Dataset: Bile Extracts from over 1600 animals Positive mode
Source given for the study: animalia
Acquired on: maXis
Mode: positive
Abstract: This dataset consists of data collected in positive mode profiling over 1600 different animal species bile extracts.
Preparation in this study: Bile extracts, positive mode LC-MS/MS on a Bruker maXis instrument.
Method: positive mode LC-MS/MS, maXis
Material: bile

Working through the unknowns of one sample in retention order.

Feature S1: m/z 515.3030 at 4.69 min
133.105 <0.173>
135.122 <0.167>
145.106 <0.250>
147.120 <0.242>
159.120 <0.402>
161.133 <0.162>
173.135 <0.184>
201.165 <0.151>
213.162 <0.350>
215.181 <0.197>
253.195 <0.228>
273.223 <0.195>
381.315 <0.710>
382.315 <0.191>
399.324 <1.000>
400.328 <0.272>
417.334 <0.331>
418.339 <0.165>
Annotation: Likely formula C27H46O7S ([M+H]+, ion C27H47O7S+). Likely class: Steroids and steroid derivatives.

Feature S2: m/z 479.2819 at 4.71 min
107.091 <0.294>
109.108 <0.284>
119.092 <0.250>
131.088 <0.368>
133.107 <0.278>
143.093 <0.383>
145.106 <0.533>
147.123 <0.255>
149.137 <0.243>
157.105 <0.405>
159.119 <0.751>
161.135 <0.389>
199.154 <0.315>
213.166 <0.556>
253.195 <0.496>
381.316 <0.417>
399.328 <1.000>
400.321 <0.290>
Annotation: Ion formula probably C27H43O5S+. Likely class: Steroids and steroid derivatives.

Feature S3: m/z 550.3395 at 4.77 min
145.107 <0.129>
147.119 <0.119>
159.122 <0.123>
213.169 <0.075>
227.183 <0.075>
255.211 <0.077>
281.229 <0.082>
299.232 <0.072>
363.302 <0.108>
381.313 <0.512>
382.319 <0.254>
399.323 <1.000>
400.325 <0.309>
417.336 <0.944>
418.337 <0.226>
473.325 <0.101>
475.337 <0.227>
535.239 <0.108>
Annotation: The ion is C27H52NO8S+.

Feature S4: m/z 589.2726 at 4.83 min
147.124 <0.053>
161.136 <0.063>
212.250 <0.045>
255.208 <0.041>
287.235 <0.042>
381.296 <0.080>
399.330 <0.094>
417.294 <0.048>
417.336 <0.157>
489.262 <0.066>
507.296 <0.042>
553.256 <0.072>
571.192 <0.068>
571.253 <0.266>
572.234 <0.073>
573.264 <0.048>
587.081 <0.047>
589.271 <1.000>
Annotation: Ion formula probably C30H46KO9+. This ion alone may not settle the call.

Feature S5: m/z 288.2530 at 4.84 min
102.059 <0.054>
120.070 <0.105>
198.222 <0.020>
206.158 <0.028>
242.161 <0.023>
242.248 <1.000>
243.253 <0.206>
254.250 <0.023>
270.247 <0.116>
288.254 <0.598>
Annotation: Likely formula C16H33NO3 ([M+H]+, ion C16H34NO3+). This scan alone may not settle the call.

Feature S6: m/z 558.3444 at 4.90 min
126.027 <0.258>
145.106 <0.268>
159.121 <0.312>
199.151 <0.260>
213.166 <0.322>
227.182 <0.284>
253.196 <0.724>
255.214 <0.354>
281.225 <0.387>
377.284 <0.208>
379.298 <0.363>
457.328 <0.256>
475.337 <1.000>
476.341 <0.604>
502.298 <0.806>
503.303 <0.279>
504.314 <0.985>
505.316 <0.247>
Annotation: [M+H]+ of C29H51NO7S; a weak lead is CC(CCCC(C)C1CCC2C3C(O)CC4CC(O)CCC4(C)C3CC(O)C12C)C(=O)NCCS(=O)(=O)O or something close to it. Likely class: Steroids and steroid derivatives.
Candidates for C29H51NO7S [M+H]+, with the chance of each: CC(CCCC(C)C1CCC2C3C(O)CC4CC(O)CCC4(C)C3CC(O)C12C)C(=O)NCCS(=O)(=O)O, p=39% | other, p=61%

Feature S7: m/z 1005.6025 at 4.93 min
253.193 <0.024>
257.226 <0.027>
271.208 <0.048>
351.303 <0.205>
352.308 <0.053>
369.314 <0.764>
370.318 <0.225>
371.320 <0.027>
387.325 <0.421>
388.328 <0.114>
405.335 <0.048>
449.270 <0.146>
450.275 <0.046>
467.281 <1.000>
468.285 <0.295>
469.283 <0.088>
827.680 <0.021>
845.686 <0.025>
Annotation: Likely formula C26H46O7S ([2M+H]+, ion C52H93O14S2+). This ion alone may not settle the call.

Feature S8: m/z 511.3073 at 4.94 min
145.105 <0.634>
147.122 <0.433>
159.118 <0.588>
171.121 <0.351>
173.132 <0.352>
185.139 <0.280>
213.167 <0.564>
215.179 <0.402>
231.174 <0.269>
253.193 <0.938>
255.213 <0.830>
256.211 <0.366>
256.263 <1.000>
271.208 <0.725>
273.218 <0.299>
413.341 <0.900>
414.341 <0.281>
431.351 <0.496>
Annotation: Likely formula C28H50O8S ([M+H-2H2O]+, ion C28H47O6S+). Likely class: Steroids and steroid derivatives. This scan alone may not settle the call.
